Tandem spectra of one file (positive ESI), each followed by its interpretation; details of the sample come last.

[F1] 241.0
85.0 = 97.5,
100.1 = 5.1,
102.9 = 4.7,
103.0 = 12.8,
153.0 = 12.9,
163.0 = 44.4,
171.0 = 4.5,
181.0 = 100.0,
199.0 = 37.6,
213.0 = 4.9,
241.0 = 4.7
Likely inorganic or metal-containing ion. RT 0.6 min.

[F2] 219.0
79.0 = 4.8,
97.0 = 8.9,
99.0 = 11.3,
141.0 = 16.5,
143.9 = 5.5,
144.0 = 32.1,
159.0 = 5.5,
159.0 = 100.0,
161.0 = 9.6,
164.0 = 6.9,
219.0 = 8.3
Likely inorganic or metal-containing ion. This scan alone may not settle the call. RT 1.0 min.

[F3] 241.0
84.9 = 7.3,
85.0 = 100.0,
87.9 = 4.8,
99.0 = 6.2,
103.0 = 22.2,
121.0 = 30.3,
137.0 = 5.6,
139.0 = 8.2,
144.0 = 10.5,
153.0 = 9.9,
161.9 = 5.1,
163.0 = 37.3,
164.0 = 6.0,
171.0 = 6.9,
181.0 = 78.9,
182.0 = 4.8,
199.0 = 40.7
Likely inorganic or metal-containing ion. RT 0.9 min.

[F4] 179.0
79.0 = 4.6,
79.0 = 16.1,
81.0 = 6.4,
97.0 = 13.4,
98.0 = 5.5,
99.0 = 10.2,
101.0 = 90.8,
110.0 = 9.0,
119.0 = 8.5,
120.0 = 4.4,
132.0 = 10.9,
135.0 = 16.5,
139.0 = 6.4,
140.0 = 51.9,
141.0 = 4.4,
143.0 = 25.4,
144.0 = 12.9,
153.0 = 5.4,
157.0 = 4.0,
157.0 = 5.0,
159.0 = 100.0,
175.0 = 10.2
Tentative composition C4H12NaO2S2+. This scan alone may not settle the call. RT 1.1 min.

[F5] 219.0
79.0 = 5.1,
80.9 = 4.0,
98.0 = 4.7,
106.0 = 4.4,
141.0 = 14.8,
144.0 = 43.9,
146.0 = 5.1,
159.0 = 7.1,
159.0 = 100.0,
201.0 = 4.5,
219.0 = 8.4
Likely inorganic or metal-containing ion. This scan alone may not settle the call. RT 0.7 min.

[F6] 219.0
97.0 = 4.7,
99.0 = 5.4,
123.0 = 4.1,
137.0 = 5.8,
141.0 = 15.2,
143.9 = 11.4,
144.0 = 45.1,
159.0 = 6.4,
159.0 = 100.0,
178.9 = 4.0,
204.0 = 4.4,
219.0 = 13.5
Likely inorganic or metal-containing ion. This scan alone may not settle the call. RT 1.0 min.

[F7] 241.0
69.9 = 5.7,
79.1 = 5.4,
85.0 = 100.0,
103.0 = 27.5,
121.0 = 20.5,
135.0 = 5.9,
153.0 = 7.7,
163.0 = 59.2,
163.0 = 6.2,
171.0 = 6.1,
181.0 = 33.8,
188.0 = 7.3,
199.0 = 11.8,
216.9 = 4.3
Likely inorganic or metal-containing ion. RT 0.9 min.

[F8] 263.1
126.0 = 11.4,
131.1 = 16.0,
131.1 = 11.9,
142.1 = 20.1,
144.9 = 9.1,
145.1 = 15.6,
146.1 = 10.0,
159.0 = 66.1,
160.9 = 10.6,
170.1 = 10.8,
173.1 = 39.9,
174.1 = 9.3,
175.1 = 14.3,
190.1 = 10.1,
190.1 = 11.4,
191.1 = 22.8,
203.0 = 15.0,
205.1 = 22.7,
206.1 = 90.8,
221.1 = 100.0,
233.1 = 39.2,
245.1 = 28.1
Ion C15H19O4+, likely [M+H]+ of C15H18O4; structure open. RT 0.7 min.
Ranked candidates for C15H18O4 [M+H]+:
- COc1cc(C(C)=O)c(OC)c2c1OC(C)(C)C=C2, p=23%
- Methylripariochromene A, COc1c(C(C)=O)cc2c(c1OC)OC(C)(C)C=C2, p=19%
- 1-Dehydroperuvinine, C=C1C(=O)OC2CC(C)C3=CC(=O)C(O)C3(C)CC12, p=3%
- none of these, p=55%

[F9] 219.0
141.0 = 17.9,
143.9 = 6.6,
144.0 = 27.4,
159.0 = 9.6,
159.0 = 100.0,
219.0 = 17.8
Likely inorganic or metal-containing ion. This scan alone may not settle the call. RT 0.7 min.

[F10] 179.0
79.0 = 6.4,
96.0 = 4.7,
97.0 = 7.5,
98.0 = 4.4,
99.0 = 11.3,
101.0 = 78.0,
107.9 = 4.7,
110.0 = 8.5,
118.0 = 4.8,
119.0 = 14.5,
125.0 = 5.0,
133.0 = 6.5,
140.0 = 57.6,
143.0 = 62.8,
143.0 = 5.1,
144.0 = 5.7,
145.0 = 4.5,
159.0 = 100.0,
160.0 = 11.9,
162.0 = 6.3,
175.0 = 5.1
Ion formula C4H12NaO2S2+; adduct and structure open. This ion alone may not settle the call. RT 0.6 min.

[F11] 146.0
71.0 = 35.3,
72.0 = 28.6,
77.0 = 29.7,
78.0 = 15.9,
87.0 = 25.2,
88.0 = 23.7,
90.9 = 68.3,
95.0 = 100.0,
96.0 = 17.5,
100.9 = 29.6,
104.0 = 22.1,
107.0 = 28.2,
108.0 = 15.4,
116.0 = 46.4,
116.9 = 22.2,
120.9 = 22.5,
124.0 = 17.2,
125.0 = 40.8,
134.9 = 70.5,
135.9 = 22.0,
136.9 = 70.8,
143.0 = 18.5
Likely inorganic or metal-containing ion. This scan alone may not settle the call. RT 0.8 min.

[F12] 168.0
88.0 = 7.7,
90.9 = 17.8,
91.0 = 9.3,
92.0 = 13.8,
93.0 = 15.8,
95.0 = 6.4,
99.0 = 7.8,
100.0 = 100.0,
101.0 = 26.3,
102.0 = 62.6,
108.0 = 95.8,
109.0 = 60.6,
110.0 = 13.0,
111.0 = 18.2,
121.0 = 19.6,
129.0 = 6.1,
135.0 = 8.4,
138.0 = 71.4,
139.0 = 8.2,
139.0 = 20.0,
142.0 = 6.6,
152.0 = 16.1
Probably not a sample metabolite as such: magnesium adduct ion, MgC5H8N2OS+. RT 0.7 min.

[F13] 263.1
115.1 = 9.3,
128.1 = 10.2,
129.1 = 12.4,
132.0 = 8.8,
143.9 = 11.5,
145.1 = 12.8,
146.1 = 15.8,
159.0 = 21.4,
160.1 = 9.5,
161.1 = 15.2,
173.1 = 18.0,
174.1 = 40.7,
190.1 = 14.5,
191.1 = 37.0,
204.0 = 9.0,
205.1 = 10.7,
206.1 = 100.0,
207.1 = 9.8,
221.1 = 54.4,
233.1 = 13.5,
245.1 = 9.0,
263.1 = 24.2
[M+H]+ of C15H18O4; a weak lead is COc1cc(C(C)=O)c(OC)c2c1OC(C)(C)C=C2 or something close to it. Class: Benzopyrans. RT 1.0 min.

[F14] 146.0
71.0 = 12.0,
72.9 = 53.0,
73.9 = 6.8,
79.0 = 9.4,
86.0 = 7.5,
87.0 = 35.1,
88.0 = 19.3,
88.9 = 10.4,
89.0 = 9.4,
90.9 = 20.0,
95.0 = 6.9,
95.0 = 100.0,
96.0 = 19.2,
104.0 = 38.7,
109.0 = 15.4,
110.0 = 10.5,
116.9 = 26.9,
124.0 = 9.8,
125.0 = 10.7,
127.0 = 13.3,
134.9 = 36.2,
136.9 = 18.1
Likely inorganic or metal-containing ion. RT 1.0 min.

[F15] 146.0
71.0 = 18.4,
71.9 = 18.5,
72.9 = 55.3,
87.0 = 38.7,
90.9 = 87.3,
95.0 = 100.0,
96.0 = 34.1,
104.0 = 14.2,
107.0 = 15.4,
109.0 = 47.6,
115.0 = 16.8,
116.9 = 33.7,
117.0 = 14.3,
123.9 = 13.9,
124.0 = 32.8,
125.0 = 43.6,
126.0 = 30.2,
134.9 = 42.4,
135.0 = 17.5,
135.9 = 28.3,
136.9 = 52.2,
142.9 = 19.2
Likely inorganic or metal-containing ion. This scan alone may not settle the call. RT 1.0 min.

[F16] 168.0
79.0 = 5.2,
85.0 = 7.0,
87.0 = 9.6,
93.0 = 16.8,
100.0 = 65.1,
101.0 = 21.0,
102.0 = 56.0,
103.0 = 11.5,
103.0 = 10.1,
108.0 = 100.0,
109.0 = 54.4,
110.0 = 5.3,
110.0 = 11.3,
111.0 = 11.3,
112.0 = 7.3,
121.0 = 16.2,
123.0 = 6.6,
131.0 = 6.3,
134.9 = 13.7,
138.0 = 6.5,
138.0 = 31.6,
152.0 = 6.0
Probably not a sample metabolite as such: magnesium adduct ion, MgC5H8N2OS+. RT 0.7 min.

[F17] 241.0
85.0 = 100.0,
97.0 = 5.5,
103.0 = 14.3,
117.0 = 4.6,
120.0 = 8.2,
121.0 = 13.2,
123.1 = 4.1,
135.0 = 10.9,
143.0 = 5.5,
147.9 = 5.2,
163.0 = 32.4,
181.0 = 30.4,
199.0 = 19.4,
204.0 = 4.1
Likely inorganic or metal-containing ion. RT 0.9 min.

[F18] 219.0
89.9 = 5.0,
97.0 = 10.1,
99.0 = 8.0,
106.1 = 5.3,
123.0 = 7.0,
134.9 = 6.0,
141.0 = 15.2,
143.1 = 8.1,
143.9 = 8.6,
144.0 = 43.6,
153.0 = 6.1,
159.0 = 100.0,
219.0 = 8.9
Likely inorganic or metal-containing ion. This scan alone may not settle the call. RT 0.9 min.

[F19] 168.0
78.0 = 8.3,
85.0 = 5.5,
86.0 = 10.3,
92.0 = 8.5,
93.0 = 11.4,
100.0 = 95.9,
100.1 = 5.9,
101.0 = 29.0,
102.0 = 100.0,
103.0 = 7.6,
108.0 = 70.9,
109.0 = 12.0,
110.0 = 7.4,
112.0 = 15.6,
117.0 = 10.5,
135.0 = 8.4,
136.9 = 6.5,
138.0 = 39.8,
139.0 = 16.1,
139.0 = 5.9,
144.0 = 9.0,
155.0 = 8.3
Probably not a sample metabolite as such: magnesium adduct ion, MgC5H8N2OS+. RT 1.0 min.

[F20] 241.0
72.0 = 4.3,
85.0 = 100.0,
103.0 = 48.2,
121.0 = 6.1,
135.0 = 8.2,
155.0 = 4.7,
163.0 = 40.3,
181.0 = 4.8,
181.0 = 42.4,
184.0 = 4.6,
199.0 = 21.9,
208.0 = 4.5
Likely inorganic or metal-containing ion. RT 1.2 min.

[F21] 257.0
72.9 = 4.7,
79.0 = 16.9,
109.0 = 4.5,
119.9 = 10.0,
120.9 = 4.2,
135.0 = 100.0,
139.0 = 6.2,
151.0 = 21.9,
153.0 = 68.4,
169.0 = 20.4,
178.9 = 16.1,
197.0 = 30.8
Likely inorganic or metal-containing ion. RT 0.6 min.

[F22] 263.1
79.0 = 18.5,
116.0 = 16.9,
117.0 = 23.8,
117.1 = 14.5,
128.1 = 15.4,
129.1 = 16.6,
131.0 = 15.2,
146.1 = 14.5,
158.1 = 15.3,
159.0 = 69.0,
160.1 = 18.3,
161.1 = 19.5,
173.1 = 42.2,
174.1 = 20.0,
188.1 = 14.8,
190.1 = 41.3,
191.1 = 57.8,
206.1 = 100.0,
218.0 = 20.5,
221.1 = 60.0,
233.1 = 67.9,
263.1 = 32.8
Ion C15H19O4+, likely [M+H]+ of C15H18O4; structure open. RT 0.7 min.
Ranked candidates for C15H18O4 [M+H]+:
- COc1cc(C(C)=O)c(OC)c2c1OC(C)(C)C=C2, p=22%
- Methylripariochromene A, COc1c(C(C)=O)cc2c(c1OC)OC(C)(C)C=C2, p=12%
- none of these, p=66%

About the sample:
MS platform: Maxis II HD Bruker q-TOF
Preparation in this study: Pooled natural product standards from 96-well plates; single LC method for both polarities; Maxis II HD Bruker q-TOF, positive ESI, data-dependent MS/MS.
Material: pooled natural product standards
Run type: standard
Title: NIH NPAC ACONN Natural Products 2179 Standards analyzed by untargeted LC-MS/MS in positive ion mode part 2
